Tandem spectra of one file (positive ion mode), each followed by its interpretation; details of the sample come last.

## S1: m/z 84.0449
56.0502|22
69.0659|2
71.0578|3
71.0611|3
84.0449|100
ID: Likely formula C4H5NO ([M+H]+, ion C4H6NO+). A better scan would help confirm this. Confidence 0.75. tR 8.1 min.
Peaks:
  56.0502 C3H6N+
  84.0449 precursor

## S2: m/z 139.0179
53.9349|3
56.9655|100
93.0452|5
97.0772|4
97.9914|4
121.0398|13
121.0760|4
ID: Likely calcium adduct ion: CaC4H7N2O+. A better scan would help confirm this. Confidence 0.90. tR 8.1 min.

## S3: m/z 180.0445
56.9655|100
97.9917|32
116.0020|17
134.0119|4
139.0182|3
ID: Likely calcium adduct ion: CaC6H10N3O+. Confidence 0.90. tR 8.1 min.

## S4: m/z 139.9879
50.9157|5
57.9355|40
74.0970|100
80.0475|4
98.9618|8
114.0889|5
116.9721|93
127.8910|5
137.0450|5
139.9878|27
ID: Reads as inorganic or metal-containing ion. A better scan would help confirm this. Confidence 0.78. tR 8.1 min.

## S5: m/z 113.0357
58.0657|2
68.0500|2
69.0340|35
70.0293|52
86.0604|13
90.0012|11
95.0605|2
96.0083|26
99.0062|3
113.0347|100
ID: [M+H]+ of C4H4N2O2; best candidate, uncertain: Uracil, O=c1cc[nH]c(=O)[nH]1. Confidence 0.52. tR 8.1 min.
Chance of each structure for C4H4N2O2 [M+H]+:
  Uracil, O=c1cc[nH]c(=O)[nH]1 (52%)
  none of these (48%)
Peaks:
  70.0293 C3H4NO+
  96.0083 C4H2NO2+
  113.0347 precursor

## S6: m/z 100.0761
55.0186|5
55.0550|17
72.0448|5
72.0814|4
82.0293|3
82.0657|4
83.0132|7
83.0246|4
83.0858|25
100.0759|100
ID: The ion is C5H10NO+. tR 8.1 min.

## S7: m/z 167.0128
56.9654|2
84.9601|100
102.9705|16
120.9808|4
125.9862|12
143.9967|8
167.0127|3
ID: Likely calcium adduct ion: CaC5H7N2O2+. Confidence 0.89. tR 8.1 min.

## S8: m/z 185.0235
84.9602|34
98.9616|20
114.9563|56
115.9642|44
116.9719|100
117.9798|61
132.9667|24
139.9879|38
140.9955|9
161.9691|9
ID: Reads as inorganic or metal-containing ion. Confidence 0.80. tR 8.2 min.

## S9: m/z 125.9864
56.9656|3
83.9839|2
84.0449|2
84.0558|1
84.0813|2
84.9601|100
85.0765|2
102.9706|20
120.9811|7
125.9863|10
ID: Likely calcium adduct ion: CaC3H4NO2+. Confidence 0.65. tR 8.2 min.

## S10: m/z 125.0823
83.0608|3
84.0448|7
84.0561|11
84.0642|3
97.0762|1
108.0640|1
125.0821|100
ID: Fragments with one fitting formula: 97.0762 C5H9N2+, 84.0448 C4H6NO+, 83.0608 C4H7N2+. No formula scored well. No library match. tR 8.2 min.

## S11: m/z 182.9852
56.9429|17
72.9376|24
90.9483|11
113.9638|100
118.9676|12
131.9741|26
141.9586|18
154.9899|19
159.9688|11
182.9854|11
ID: Reads as inorganic or metal-containing ion. Confidence 0.80. tR 8.2 min.

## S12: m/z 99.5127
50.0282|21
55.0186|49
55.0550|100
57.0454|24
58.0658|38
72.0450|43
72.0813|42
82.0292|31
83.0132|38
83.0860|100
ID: No formula scored well. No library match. tR 8.2 min.

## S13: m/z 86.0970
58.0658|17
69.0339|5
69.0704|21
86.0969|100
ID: Likely formula C5H11N ([M+H]+, ion C5H12N+). Confidence 0.90. tR 8.2 min.
Chance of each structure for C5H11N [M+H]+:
  Piperidine, C1CCNCC1 (41%)
  3-methylbutan-1-imine, CC(C)CC=N (10%)
  2-methylbutan-1-imine, CCC(C)C=N (4%)
  none of these (45%)
Peaks:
  58.0658 C3H8N+
  69.0704 C5H9+
  86.0969 precursor

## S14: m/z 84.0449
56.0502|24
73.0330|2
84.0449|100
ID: The ion is C4H6NO+. A better scan would help confirm this. Confidence 0.96. tR 8.3 min.
Peaks:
  56.0502 C3H6N+
  84.0449 precursor

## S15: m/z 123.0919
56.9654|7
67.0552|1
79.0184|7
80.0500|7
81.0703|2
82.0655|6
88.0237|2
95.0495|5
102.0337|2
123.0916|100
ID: The ion is C7H11N2+. A better scan would help confirm this. tR 8.3 min.

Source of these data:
Mass spectrometer: Q Exactive Plus
Study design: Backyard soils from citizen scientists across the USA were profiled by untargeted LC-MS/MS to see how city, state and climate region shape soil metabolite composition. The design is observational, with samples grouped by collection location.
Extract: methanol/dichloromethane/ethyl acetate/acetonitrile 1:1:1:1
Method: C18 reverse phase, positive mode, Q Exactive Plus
Material: backyard soil
Setting: city: Wilmington
State: NC
Project: Universtiy of Oklahoma USA soils 2019
MassIVE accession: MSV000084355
